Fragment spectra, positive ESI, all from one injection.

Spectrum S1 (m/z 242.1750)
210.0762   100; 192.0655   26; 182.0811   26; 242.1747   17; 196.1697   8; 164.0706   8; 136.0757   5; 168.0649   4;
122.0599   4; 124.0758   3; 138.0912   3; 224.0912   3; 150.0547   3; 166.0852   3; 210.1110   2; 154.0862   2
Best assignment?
Best ion formula, uncertain: C13H24NO3+. Some main peaks are unassigned, so the spectrum may be mixed. Retention time: 3.8 min.

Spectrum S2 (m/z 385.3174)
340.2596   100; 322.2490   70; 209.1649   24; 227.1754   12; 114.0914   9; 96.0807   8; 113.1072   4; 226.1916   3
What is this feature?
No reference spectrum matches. Tentative formulas, best first: C20H41N4O3+ (score 0.81, explains 100%). If right, neutral C20H40N4O3, [M+H]+. Assuming C20H41N4O3+: fragments: 340.2596 C18H34N3O3+, 322.2490 C18H32N3O2+, 227.1754 C12H23N2O2+, 209.1649 C12H21N2O+, 114.0914 C6H12NO+, 113.1072 C6H13N2+, 96.0807 C6H10N+. Precursor loses C2H7N to 340.2596. Retention time: 3.8 min.

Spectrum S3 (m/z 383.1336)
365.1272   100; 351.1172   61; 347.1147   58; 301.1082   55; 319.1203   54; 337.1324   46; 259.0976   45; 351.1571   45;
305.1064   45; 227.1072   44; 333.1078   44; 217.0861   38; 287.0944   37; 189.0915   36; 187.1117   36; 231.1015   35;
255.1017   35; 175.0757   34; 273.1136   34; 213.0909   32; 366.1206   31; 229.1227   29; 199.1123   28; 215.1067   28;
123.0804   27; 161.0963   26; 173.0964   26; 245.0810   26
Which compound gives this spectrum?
Composition C18H23O9+; not identified further. This scan alone may not settle the call. Retention time: 3.7 min.

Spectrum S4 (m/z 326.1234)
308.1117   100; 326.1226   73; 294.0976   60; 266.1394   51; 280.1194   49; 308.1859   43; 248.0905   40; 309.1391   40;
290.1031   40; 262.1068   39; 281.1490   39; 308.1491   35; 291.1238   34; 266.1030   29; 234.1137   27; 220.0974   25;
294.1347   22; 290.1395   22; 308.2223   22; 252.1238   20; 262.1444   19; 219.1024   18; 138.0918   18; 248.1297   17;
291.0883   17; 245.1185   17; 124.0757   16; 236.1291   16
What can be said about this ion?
Likely formula C15H19NO7 ([M+H]+, ion C15H20NO7+). Retention time: 3.7 min.

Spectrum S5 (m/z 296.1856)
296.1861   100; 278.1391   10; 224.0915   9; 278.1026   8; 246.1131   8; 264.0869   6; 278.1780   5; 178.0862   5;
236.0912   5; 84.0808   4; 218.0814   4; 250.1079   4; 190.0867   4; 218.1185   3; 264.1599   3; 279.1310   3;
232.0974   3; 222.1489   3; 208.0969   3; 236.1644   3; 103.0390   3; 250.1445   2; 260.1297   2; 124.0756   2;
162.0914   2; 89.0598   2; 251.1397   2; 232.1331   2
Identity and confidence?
Best ion formula, uncertain: C16H26NO4+. This scan alone may not settle the call. Retention time: 3.6 min.

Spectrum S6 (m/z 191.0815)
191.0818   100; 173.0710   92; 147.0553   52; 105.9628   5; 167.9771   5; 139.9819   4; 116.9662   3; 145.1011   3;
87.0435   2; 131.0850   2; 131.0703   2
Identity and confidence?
Likely formula C10H10N2O2 ([M+H]+, ion C10H11N2O2+). Confidence 0.87. Retention time: 3.7 min.
Peak formulas, by exact mass: 191.0818: precursor; 173.0710: C10H9N2O+ loss of H2O; 147.0553: C8H7N2O+ loss of C2H4O
Candidates for C10H10N2O2 [M+H]+, with the chance of each: 0.10 3-(2-Hydroxyethyl)quinazolin-4(3H)-one, O=c1c2ccccc2ncn1CCO; 0.05 2-[(1S)-1-hydroxyethyl]-1H-quinazolin-4-one, CC(O)c1nc(O)c2ccccc2n1; 0.85 not listed

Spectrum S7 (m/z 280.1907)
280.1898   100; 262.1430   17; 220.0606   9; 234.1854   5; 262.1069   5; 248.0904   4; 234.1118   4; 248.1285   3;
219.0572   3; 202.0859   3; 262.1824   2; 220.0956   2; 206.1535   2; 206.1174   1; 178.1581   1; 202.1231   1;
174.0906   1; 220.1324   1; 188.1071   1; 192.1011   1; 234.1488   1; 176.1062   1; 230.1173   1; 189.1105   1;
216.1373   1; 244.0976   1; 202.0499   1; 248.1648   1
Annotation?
Best ion formula, uncertain: C16H26NO3+. Retention time: 3.7 min.

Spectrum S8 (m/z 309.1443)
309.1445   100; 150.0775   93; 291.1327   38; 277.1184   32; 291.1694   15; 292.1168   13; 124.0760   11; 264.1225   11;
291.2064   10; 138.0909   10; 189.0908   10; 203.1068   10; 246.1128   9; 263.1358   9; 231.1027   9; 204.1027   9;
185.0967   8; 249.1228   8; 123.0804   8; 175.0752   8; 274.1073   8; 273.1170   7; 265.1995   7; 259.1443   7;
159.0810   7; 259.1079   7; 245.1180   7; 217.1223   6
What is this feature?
Composition C15H21N2O5+; not identified further. This scan alone may not settle the call. Retention time: 3.8 min.

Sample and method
Source given for the study: environmental samples
Instrument: Q Exactive
Study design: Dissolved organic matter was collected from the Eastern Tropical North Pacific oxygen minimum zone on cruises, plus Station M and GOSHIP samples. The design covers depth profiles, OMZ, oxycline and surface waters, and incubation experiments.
Extract: solid phase extraction (PPL), methanol
Method: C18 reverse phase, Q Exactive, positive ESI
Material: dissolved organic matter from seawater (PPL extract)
Project: Lab ETNP 2017 and 2018
Keywords: DOM, marine metabolomes
